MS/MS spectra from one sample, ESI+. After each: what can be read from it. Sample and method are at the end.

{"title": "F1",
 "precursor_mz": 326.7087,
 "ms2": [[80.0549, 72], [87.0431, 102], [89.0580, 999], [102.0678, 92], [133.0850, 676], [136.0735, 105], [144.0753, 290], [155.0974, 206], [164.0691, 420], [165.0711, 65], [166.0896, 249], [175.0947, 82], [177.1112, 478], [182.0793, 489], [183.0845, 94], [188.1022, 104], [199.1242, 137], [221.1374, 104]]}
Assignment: Fragments with one fitting formula: 89.0580 C4H9O2+, 87.0431 C4H7O2+. Commonly read as 89.0580 (polyethylene glycol unit), though other structures fit. RT = 3.2 min

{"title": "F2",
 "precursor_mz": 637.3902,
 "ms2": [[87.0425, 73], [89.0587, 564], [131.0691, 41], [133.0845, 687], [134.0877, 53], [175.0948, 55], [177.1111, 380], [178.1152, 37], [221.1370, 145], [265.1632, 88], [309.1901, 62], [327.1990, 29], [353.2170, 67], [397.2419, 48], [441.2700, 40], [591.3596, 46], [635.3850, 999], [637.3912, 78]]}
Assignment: Tentatively HO-PEG14-OH, OCCOCCOCCOCCOCCOCCOCCOCCOCCOCCOCCOCCOCCOCCO (C28H58O15, [M+H]+). The selected precursor is its M+2 isotope peak. Estimated probability 0.55. RT = 3.2 min

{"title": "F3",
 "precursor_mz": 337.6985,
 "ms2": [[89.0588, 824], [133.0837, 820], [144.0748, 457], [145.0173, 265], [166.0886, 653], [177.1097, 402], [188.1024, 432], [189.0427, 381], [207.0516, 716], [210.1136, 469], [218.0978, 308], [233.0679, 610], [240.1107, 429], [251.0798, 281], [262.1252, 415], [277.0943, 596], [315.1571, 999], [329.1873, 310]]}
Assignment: Fragments with one fitting formula: 89.0588 C4H9O2+. Commonly read as 89.0588 (polyethylene glycol unit), though other structures fit. RT = 3.2 min

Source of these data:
Organism or sample type: Homo sapiens
Acquired on: maXis impact HD
Extract: 90% ethanol-water
Material: stool (fecal swab)
Method: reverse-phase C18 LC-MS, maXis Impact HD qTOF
Study: American Gut Phase 1 - Metabolomics
Repository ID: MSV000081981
